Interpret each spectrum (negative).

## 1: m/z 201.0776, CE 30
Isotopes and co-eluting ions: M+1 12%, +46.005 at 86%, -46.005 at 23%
strong (>30%): 87.009 [C3H3O3-] 113.062 [C6H9O2- loss of C3H4O3] 201.078 [precursor]
medium (5-30%): 57.034 [C3H5O-] 59.014 [C2H3O2-] 85.030 [C4H5O2-] 97.067 [C6H9O-] 99.046 103.005 111.082 [C7H11O- loss of C2H2O4] 127.041 [C6H7O3- loss of C3H6O2] 139.077 [C8H11O2- loss of CH2O3] 139.114 143.036 [C6H7O4- loss of C3H6O] 157.088 [C8H13O3- loss of CO2] 183.103
weak (<5%): 69.929 73.030
Annotation: Ion formula probably C9H13O5-. Eluted at 72 s.

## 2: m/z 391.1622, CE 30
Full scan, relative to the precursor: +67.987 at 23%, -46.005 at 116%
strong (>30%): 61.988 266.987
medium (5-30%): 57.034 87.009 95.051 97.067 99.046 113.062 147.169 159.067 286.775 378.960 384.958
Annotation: Fragments with one fitting formula: 159.067 C7H11O4-, 95.051 C6H7O-, 87.009 C3H3O3-, 57.034 C3H5O-. No formula scored well. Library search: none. Eluted at 77 s.

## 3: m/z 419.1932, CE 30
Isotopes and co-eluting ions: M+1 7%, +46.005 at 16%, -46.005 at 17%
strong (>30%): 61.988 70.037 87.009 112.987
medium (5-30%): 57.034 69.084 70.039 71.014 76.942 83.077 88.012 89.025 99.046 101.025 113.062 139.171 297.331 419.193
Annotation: Fragments with one fitting formula: 87.009 C3H3O3-, 71.014 C3H3O2-, 57.034 C3H5O-. No formula scored well. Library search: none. Eluted at 74 s.

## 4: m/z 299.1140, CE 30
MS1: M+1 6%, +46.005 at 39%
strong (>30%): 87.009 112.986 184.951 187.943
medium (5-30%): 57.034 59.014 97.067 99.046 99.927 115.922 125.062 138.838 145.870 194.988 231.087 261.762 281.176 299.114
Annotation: Fragments with one fitting formula: 87.009 C3H3O3-, 59.014 C2H3O2-, 57.034 C3H5O-. No formula scored well. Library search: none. Eluted at 75 s.

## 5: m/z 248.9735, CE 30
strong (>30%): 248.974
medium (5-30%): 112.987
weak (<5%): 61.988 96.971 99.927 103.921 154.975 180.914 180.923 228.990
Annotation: Likely inorganic or metal-containing ion. The spectrum may be mixed. Eluted at 74 s.

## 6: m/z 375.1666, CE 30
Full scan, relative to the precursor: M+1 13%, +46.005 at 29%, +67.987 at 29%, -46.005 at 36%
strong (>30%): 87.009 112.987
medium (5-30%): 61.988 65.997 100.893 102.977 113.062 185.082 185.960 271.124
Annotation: Ion formula probably C17H27O9-. Eluted at 82 s.

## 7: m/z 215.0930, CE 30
strong (>30%): 59.014 [C2H3O2-] 171.104 [C9H15O3- loss of CO2] 215.093 [precursor]
medium (5-30%): 57.034 [C3H5O-] 71.014 [C3H3O2-] 73.030 [C3H5O2-] 83.051 [C5H7O-] 87.009 [C3H3O3-] 97.067 [C6H9O-] 111.046 [C6H7O2-] 111.083 [C7H11O-] 113.062 [C6H9O2-] 125.098 [C8H13O- loss of C2H2O4] 127.077 [C7H11O2- loss of C3H4O3] 153.093 [C9H13O2- loss of CH2O3] 153.129 197.119
weak (<5%): 127.041 [C6H7O3- loss of C4H8O2]
Annotation: Ion formula probably C10H15O5-. The spectrum may be mixed. Eluted at 74 s.

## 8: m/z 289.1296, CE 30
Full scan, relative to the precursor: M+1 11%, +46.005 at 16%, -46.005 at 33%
strong (>30%): 57.034 [C3H5O-] 59.014 [C2H3O2-] 87.009 [C3H3O3-] 97.067 [C6H9O-] 112.987
medium (5-30%): 59.985 61.988 71.014 [C3H3O2-] 87.046 [C4H7O2-] 99.046 101.026 [C4H5O3-] 113.062 [C6H9O2-] 158.952 174.957 185.083 [C9H13O4-] 204.990 248.996 289.129 [precursor]
Annotation: Ion formula probably C13H21O7-. Eluted at 74 s.

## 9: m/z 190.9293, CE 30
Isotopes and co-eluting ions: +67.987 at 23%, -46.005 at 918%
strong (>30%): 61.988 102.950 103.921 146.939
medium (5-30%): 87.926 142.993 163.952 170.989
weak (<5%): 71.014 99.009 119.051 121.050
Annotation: Likely inorganic or metal-containing ion. Eluted at 87 s.

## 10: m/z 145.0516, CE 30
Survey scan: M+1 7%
strong (>30%): 83.051 [C5H7O- loss of CH2O3] 87.009 [C3H3O3- loss of C3H6O] 101.062 [C5H9O2- loss of CO2] 115.922
medium (5-30%): 57.034 [C3H5O- loss of C3H4O3] 127.041 [C6H7O3- loss of H2O] 145.052 [precursor]
weak (<5%): 59.014 80.996 116.922
Annotation: Ion formula probably C6H9O4-. Eluted at 71 s.

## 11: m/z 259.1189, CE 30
strong (>30%): 59.014 [C2H3O2-] 87.009 [C3H3O3-] 146.940 259.119 [precursor]
medium (5-30%): 57.034 [C3H5O-] 61.988 78.959 97.067 [C6H9O-] 99.046 [C5H7O2-] 102.950 111.083 128.976 153.093 [C9H13O2-] 154.993 174.957 174.999 191.947 215.093 [C10H15O5- loss of C2H4O]
Annotation: Ion formula probably C12H19O6-. The spectrum may be mixed. Eluted at 75 s.

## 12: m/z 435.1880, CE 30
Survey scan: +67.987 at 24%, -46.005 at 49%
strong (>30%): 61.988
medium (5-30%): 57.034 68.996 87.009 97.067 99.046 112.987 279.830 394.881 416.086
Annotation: Fragments with one fitting formula: 97.067 C6H9O-, 87.009 C3H3O3-, 57.034 C3H5O-. No formula scored well. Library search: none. Eluted at 75 s.

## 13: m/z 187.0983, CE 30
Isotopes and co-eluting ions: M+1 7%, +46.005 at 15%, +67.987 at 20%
strong (>30%): 125.098 [C8H13O- loss of CH2O3] 143.072 [C7H11O3- loss of C2H4O] 187.098 [precursor]
medium (5-30%): 59.014 [C2H3O2-] 87.009 [C3H3O3-] 102.977 125.062 [C7H9O2- loss of C2H6O2] 126.102
weak (<5%): 57.034 73.030 97.067 99.927 115.922 119.036 129.057 [C6H9O3- loss of C3H6O] 143.109 158.945 169.088 [C9H13O3- loss of H2O]
Annotation: Ion formula probably C9H15O4-. This spectrum alone may not be enough to confirm it. Eluted at 72 s.

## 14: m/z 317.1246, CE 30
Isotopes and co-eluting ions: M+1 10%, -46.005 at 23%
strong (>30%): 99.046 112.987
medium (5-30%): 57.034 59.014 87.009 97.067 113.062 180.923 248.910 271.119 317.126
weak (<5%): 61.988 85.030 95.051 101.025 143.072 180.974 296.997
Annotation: Ion formula probably C14H21O8-. This spectrum alone may not be enough to confirm it. Eluted at 74 s.

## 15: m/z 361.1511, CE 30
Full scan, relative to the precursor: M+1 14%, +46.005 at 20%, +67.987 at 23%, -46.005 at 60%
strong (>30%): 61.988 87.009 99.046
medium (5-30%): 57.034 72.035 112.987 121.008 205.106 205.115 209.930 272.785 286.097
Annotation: Fragments with one fitting formula: 87.009 C3H3O3-, 57.034 C3H5O-. No formula scored well. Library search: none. Eluted at 77 s.

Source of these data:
Source: Homo sapiens
Instrument: Thermo Q Exactive Orbitrap
Material: pancreatic cancer cells
Strain: MiaPaCa-2
Extract: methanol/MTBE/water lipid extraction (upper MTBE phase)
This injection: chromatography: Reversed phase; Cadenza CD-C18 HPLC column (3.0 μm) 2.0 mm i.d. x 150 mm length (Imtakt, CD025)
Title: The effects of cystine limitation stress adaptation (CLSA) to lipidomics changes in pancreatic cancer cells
